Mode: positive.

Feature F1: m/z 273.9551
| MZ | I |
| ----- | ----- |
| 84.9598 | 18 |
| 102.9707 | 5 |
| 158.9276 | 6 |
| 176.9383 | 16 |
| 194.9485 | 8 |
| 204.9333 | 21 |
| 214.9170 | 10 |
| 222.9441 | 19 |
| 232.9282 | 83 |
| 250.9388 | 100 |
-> Likely inorganic or metal-containing ion. Eluted at 0.6 min.

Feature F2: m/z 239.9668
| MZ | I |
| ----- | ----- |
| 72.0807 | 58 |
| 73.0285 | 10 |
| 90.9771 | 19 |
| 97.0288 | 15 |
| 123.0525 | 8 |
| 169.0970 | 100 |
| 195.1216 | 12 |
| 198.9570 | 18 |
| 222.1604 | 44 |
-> Formula: undetermined. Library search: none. Eluted at 0.6 min.

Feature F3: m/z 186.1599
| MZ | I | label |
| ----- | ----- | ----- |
| 60.0810 | 9 | C3H10N+ |
| 72.0808 | 53 | C4H10N+ |
| 84.9598 | 6 |  |
| 115.0868 | 93 | C5H11N2O+ (loss of C4H9N) |
| 127.0503 | 25 |  |
| 186.1599 | 100 | precursor |
-> Ion formula probably C9H20N3O+. Eluted at 0.7 min.

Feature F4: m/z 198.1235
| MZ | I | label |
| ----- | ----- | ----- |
| 60.0810 | 32 | C3H10N+ protonated trimethylamine |
| 95.0606 | 100 | C5H7N2+ |
| 154.1339 | 74 | C8H16N3+ (loss of CO2) |
| 198.1236 | 29 | precursor |
-> Likely Hercynine, C[N+](C)(C)C(Cc1cnc[nH]1)C(=O)[O-] (C9H15N3O2, [M+H]+). Class: Carboxylic acids and derivatives. Eluted at 0.7 min.
Chance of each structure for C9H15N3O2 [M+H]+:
Hercynine, C[N+](C)(C)C(Cc1cnc[nH]1)C(=O)[O-]: 71%
not listed: 29%

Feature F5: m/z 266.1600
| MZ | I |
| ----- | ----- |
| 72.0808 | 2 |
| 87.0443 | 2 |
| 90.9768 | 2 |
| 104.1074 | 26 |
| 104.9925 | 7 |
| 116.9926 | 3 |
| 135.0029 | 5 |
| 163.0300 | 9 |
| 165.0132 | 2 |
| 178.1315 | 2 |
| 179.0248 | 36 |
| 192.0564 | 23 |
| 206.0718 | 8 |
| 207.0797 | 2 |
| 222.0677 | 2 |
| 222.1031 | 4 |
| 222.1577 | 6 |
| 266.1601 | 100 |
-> Ion formula probably C11H24NO6+. A better scan would help confirm this. Eluted at 0.7 min.

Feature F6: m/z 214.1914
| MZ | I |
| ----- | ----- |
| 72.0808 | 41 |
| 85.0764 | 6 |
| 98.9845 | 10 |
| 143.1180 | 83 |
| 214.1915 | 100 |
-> Low-mass fragments fit 143.1180 C7H15N2O+, 85.0764 C4H9N2+, 72.0808 C4H10N+. Ranked ion formulas (unconfirmed): C11H24N3O+ 0.37. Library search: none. Eluted at 0.7 min.

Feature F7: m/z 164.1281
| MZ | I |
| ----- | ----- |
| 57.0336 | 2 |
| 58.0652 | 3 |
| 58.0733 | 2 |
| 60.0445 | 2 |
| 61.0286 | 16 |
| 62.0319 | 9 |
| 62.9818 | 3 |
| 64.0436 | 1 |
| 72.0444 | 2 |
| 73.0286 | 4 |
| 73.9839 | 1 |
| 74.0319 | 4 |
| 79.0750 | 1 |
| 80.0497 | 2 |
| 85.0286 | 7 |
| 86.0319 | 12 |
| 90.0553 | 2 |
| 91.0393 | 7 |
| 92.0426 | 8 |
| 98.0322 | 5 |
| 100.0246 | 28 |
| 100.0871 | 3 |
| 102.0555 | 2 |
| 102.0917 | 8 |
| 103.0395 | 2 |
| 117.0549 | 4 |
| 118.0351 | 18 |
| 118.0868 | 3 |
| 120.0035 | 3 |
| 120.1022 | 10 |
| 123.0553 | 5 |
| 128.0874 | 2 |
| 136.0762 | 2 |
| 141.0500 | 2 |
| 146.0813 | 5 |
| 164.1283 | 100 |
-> Ion formula probably C7H18NO3+. This spectrum alone may not be enough to confirm it. Eluted at 0.7 min.

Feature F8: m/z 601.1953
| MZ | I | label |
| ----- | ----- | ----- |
| 139.8333 | 1 |  |
| 142.9283 | 1 |  |
| 277.0899 | 12 | C9H18NaO8+ |
| 341.0526 | 1 |  |
| 347.0956 | 2 | C12H20NaO10+ |
| 363.0344 | 5 |  |
| 420.9884 | 1 |  |
| 439.1422 | 21 | C15H28NaO13+ |
| 601.1951 | 100 | precursor |
-> Tentatively OCC(O)COC1OC(CO)C(O)C(OC2OC(CO)C(OC3OC(CO)C(O)C(O)C3O)C(O)C2O)C1O or a related isomer (C21H38O18, [M+Na]+). Class: Glycerolipids. Eluted at 0.7 min.

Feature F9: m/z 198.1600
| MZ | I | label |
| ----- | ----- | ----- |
| 60.0810 | 8 | C3H10N+ |
| 70.0653 | 1 | C4H8N+ |
| 72.0443 | 1 | C3H6NO+ |
| 72.0808 | 2 | C4H10N+ |
| 74.9310 | 7 |  |
| 85.0762 | 13 | C4H9N2+ |
| 95.0607 | 25 | C5H7N2+ |
| 98.0320 | 1 |  |
| 99.0920 | 2 | C5H11N2+ (loss of C5H9NO) |
| 100.0760 | 2 | C5H10NO+ (loss of C5H10N2) |
| 110.0971 | 1 | C7H12N+ (loss of C3H8N2O) |
| 114.0916 | 8 | C6H12NO+ (loss of C4H8N2) |
| 133.9678 | 3 |  |
| 136.0760 | 1 |  |
| 140.0702 | 1 |  |
| 140.1075 | 1 | C8H14NO+ (loss of C2H6N2) |
| 151.9786 | 5 |  |
| 152.0707 | 2 |  |
| 152.1074 | 1 | C9H14NO+ (loss of CH6N2) |
| 154.1339 | 20 | C8H16N3+ (loss of C2H4O) |
| 162.0908 | 1 |  |
| 180.1010 | 4 |  |
| 180.1371 | 2 |  |
| 198.1608 | 100 | precursor |
-> Ion formula probably C10H20N3O+. This spectrum alone may not be enough to confirm it. Eluted at 0.8 min.

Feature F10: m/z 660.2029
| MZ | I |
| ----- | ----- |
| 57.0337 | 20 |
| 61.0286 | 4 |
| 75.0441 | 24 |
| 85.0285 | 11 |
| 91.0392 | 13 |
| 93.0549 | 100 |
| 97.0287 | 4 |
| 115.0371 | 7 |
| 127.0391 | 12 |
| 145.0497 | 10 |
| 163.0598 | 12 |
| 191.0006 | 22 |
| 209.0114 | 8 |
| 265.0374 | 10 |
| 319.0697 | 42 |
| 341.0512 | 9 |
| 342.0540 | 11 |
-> Low-mass fragments fit 145.0497 C6H9O4+, 127.0391 C6H7O3+, 93.0549 C3H9O3+, 91.0392 C3H7O3+, 85.0285 C4H5O2+, 75.0441 C3H7O2+, 57.0337 C3H5O+. Formula: undetermined. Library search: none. Eluted at 0.8 min.

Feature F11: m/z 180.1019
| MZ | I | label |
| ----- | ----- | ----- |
| 56.0498 | 1 | C3H6N+ |
| 56.9650 | 10 |  |
| 70.0651 | 1 | C4H8N+ |
| 88.0395 | 15 | C3H6NO2+ (loss of C7H8) |
| 94.0654 | 1 | C6H8N+ (loss of C4H6O2) |
| 96.0443 | 1 | C5H6NO+ (loss of C5H8O) |
| 97.9916 | 2 |  |
| 108.0810 | 1 | C7H10N+ (loss of C3H4O2) |
| 116.0021 | 4 |  |
| 116.0708 | 2 | C5H10NO2+ (loss of C5H4) |
| 120.0809 | 3 | C8H10N+ (loss of C2H4O2) |
| 122.0598 | 2 | C7H8NO+ (loss of C3H6O) |
| 122.0967 | 1 | C8H12N+ (loss of C2H2O2) |
| 134.0124 | 1 |  |
| 134.0964 | 3 | C9H12N+ (loss of CH2O2) |
| 137.0830 | 1 |  |
| 138.0914 | 1 | C8H12NO+ (loss of C2H2O) |
| 148.0758 | 2 | C9H10NO+ (loss of CH4O) |
| 162.0546 | 1 |  |
| 162.0912 | 10 | C10H12NO+ (loss of H2O) |
| 162.1274 | 4 |  |
| 163.0421 | 2 |  |
| 180.1017 | 100 | precursor |
-> Likely formula C10H13NO2 ([M+H]+, ion C10H14NO2+). Eluted at 0.8 min.

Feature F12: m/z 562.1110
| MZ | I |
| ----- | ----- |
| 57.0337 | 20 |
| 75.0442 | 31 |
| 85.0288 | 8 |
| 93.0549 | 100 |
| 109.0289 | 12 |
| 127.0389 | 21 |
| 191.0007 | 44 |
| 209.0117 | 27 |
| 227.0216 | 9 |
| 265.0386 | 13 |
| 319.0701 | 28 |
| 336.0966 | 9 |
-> Low-mass fragments fit 127.0389 C6H7O3+, 109.0289 C6H5O2+, 93.0549 C3H9O3+, 85.0288 C4H5O2+, 75.0442 C3H7O2+, 57.0337 C3H5O+. Formula: undetermined. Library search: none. Eluted at 0.8 min.

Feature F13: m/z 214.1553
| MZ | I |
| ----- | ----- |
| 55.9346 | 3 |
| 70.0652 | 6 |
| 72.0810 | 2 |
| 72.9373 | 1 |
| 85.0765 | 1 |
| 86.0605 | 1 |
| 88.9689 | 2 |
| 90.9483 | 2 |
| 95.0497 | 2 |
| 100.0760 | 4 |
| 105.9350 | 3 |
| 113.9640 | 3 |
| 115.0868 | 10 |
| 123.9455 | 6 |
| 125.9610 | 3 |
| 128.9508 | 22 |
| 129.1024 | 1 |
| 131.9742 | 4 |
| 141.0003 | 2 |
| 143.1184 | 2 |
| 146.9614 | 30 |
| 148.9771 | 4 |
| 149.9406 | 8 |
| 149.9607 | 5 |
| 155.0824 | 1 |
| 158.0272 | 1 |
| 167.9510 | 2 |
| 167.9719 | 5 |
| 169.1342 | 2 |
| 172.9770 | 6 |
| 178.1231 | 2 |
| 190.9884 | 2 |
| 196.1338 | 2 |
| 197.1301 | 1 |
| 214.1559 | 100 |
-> Ion formula probably C10H20N3O2+. This spectrum alone may not be enough to confirm it. Eluted at 1.0 min.

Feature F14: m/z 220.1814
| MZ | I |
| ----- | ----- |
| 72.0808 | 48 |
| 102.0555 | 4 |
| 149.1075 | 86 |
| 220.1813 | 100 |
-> Low-mass fragments fit 149.1075 C9H13N2+, 72.0808 C4H10N+. Ranked ion formulas (unconfirmed): C13H22N3+ 0.21. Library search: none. Eluted at 1.0 min.

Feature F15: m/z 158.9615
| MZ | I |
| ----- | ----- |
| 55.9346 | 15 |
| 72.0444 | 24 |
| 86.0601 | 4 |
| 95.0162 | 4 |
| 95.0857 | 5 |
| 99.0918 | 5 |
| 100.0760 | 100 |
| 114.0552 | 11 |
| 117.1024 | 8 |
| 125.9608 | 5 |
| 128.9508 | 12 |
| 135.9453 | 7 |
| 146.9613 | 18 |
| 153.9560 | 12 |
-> Likely iron adduct ion: FeC3H5NO3+. Eluted at 1.2 min.

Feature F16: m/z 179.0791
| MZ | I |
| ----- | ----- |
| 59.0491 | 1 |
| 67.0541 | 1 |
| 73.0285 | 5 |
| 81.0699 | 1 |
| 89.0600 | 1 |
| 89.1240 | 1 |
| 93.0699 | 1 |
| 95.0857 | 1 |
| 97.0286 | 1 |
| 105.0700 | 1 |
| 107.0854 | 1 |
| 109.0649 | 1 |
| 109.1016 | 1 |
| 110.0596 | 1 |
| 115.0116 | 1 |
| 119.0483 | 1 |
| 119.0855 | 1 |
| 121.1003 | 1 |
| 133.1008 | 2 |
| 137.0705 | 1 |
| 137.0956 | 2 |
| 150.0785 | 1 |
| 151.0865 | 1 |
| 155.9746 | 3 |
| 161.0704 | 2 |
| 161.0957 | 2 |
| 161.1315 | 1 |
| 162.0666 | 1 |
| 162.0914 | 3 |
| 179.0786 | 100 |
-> Ion formula C7H12N2NaO2+; adduct and structure open. Another ion of the same compound would help confirm this. Eluted at 1.3 min.

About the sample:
Listed for the study as a whole: environmental samples, Synechococcus
Acquired on: Q Exactive
Study design: An interlaboratory ring trial of non-targeted LC-MS/MS for dissolved organic matter. Seawater DOM extract was mixed with different proportions of Synechococcus algal extract and compared with an algae-only sample and a process blank with standards.
Method: positive mode, Q Exactive, MS2 DDA
Material: Synechococcus algae extract only
Data set: DOM LCMS Interlab Ring Trial - Lab 2
MassIVE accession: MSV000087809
